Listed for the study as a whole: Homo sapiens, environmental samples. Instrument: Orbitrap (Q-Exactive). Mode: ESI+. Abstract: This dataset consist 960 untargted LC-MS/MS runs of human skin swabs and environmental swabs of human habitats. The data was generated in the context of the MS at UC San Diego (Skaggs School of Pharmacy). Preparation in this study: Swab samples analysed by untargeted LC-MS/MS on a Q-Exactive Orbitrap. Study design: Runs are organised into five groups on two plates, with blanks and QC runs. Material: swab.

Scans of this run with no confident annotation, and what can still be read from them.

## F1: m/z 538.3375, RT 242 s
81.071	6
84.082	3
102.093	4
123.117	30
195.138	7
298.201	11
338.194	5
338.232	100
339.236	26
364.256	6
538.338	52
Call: Small ions: 81.071 C6H9+.

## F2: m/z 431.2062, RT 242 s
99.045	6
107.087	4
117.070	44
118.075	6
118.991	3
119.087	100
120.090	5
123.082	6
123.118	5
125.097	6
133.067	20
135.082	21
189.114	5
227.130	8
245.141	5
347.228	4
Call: Composition C24H31O7+; not identified further. A better scan would help confirm this. Much of the strong signal is not assigned to this ion.

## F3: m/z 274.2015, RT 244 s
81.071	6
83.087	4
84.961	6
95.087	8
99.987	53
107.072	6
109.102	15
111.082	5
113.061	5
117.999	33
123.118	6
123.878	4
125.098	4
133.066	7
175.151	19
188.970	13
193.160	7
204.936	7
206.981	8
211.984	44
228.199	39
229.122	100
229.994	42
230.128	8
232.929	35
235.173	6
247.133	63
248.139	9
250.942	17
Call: Best ion formula, uncertain: C14H28NO4+. This spectrum alone may not be enough to confirm it. Much of the strong signal is not assigned to this ion.

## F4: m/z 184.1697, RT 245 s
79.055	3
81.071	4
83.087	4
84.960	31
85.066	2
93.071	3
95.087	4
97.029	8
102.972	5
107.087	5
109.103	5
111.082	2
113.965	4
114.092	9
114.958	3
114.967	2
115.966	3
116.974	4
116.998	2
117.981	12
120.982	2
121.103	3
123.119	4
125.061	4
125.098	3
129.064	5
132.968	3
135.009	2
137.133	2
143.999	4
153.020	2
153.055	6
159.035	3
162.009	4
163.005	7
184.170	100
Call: Composition C11H22NO+; not identified further. A better scan would help confirm this.

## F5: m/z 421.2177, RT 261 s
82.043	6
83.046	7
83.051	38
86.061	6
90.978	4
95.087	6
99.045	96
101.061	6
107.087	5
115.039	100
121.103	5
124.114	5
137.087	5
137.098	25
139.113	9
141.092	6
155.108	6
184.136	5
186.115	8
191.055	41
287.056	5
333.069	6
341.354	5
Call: Small ions: 155.108 C9H15O2+, 141.092 C8H13O2+, 139.113 C9H15O+, 115.039 C5H7O3+, 101.061 C5H9O2+, 99.045 C5H7O2+.

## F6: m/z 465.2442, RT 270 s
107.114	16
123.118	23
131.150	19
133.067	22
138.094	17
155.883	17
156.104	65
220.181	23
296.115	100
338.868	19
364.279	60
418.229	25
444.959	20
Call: Best ion formula, uncertain: C23H38NaO8+. This ion alone may not settle the call.

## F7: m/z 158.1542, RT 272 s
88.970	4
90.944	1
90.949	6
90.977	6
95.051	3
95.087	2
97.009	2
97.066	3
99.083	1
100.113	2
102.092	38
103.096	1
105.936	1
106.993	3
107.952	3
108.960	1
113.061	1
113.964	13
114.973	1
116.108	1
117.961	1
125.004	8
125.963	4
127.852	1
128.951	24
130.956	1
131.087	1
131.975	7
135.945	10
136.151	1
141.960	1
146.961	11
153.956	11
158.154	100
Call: Best ion formula, uncertain: C9H20NO+.

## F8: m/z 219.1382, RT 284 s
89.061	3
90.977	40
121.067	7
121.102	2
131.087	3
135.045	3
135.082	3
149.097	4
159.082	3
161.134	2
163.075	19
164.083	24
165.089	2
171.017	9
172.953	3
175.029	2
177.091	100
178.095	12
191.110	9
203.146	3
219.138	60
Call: Ion C14H19O2+, likely [M+H]+ of C14H18O2; structure open.
Annotated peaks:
- 149.097 C10H13O+ loss of C4H6O
- 163.075 C10H11O2+ loss of C4H8
- 164.083 C10H12O2+•
- 177.091 C11H13O2+ loss of C3H6
- 219.138 C14H19O2+ (precursor)
Possible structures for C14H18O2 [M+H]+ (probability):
- 2,2,7,7-tetramethyl-3,6-dihydrofuro[3,2-g][1]benzofuran, CC1(C)Cc2ccc3c(c2O1)OC(C)(C)C3 (0.20)
- 2,2-dimethyl-7-(2-methylprop-2-enoxy)-3H-1-benzofuran, C=C(C)COc1cccc2c1OC(C)(C)C2 (0.16)
- 3,8-dimethyl-2,3,4,7,8,9-hexahydropyrano[2,3-g]chromene, CC1COc2cc3c(cc2C1)OCC(C)C3 (0.06)
- not listed (0.58)

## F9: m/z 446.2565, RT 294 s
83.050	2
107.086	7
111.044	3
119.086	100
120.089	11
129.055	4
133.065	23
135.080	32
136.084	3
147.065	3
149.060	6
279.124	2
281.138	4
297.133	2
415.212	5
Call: Ion C25H36NO6+, likely [M+NH4]+ of C25H32O6; structure open.
Annotated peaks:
- 107.086 C8H11+
- 119.086 C9H11+
- 129.055 C6H9O3+
- 133.065 C9H9O+
- 135.080 C9H11O+
- 149.060 C9H9O2+
- 415.212 C24H31O6+ loss of CH5N
Possible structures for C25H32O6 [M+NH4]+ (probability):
- Cc1ccc(C2OC(C(O)CO)C3OC(c4ccc(C)c(C)c4)OC(C)C3O2)cc1C (0.13)
- Cc1ccc(C2OC3COC(c4ccc(C(C)C)cc4)OC3C(C(O)CO)O2)cc1C (0.09)
- Cc1ccc(C2OCC3OC(c4ccc(C(C)C)cc4)OC(C(O)CO)C3O2)cc1C (0.05)
- not listed (0.73)

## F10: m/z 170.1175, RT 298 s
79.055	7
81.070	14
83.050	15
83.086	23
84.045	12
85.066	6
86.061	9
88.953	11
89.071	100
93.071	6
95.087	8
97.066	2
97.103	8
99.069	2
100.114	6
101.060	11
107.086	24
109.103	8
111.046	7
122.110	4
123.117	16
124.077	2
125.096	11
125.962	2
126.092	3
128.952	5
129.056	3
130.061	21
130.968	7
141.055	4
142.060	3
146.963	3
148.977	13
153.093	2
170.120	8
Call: Best ion formula, uncertain: C9H16NO2+. This spectrum alone may not be enough to confirm it. Much of the strong signal is not assigned to this ion.

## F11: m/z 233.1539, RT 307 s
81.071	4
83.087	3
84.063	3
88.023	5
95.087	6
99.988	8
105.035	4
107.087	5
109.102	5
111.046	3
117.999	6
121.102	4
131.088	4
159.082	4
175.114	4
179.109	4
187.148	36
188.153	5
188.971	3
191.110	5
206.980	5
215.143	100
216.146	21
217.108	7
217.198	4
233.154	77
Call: Ion C15H21O2+, likely [M+H]+ of C15H20O2; structure open.
Annotated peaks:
- 107.087 C8H11+
- 109.102 C8H13+
- 187.148 C14H19+ loss of CH2O2
- 215.143 C15H19O+ loss of H2O
- 233.154 C15H21O2+ (precursor)

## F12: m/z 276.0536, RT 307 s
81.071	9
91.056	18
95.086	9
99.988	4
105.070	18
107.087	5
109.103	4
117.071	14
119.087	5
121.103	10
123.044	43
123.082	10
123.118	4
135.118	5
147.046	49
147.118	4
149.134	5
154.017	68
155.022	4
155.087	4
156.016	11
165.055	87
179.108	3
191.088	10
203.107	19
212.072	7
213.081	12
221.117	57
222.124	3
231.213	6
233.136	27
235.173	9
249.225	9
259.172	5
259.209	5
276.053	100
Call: Small ions: 107.087 C8H11+, 105.070 C8H9+, 95.086 C7H11+.

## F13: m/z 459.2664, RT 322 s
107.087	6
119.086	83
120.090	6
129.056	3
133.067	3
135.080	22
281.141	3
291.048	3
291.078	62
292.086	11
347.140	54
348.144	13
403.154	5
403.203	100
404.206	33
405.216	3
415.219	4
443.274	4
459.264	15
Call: Small ions: 119.086 C9H11+. Tentative formulas, best first: C27H40O4P+ (62% of fragment height).

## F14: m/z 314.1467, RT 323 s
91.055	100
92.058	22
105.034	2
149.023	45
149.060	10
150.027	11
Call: Likely Benzyl butyl phthalate, CCCCOC(=O)c1ccccc1C(=O)OCc1ccccc1 or a close isomer (C19H20O4, [M+H]+). Class: Benzene and substituted derivatives. What was isolated is the M+1 isotope of that ion.

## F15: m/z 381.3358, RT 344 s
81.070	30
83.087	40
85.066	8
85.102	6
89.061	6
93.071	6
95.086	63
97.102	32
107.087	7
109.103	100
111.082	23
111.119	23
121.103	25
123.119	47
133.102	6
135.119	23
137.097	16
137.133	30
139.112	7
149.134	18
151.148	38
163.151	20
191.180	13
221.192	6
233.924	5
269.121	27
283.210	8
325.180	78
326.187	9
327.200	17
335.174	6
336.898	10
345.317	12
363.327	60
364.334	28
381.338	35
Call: Losses from the precursor: H2O to 363.327, 2 H2O to 345.317. Small ions: 151.148 C11H19+, 139.112 C9H15O+, 137.133 C10H17+, 133.102 C10H13+, 97.102 C7H13+, 95.086 C7H11+, 81.070 C6H9+.

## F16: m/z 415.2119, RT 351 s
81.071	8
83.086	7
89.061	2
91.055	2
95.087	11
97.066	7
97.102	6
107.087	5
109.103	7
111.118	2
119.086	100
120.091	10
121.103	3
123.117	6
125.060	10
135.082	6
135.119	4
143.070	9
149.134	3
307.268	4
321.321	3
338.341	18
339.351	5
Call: Tentatively Austinoneol, C=C1C2(C)CC3=C(C)C4(C=CC(=O)OC4(C)C)CCC3(C)C1(C(=O)OC)C(=O)C2O or a related isomer (C24H30O6, [M+H]+).
Annotated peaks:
- 81.071 C6H9+
- 83.086 C6H11+
- 97.102 C7H13+
- 119.086 C9H11+
- 125.060 C7H9O2+
- 143.070 C7H11O3+
Possible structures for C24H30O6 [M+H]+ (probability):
- Austinoneol, C=C1C2(C)CC3=C(C)C4(C=CC(=O)OC4(C)C)CCC3(C)C1(C(=O)OC)C(=O)C2O (0.43)
- not listed (0.57)
